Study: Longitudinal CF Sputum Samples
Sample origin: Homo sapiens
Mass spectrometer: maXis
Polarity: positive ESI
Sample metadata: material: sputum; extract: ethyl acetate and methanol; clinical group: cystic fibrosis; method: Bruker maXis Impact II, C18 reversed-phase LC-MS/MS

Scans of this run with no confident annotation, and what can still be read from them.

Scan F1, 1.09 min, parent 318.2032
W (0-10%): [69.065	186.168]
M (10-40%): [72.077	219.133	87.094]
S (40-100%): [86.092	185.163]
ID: Ion formula C14H28N3O5+; adduct and structure open. This scan alone may not settle the call. Some main peaks are unassigned, so the spectrum may be mixed.

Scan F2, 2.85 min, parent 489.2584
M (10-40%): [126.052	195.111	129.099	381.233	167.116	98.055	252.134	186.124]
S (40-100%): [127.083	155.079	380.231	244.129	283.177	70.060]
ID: Ion formula probably C21H37N4O9+. This spectrum alone may not be enough to confirm it.

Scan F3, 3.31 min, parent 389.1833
M (10-40%): [156.078 [C6H10N3O2+]	132.077 [C4H10N3O2+]	120.076 [C3H10N3O2+]	203.103 [C8H15N2O4+ (loss of C11H10N2O)]	170.057 [C8H10O4+•]	201.100	70.059	249.126	257.092 [C14H13N2O3+ (loss of C5H12N2O2)]	231.110	136.072 [C3H10N3O3+]]
S (40-100%): [159.089	116.067	130.062 [C4H8N3O2+]]
ID: Likely NC(Cc1c[nH]c2ccccc12)C(=O)NC(CO)C(=O)N1CCCC1C(=O)O or a close isomer (C19H24N4O5, [M+H]+).
Candidates for C19H24N4O5 [M+H]+, with the chance of each: NC(Cc1c[nH]c2ccccc12)C(=O)NC(CO)C(=O)N1CCCC1C(=O)O, p=76%; not listed, p=24%
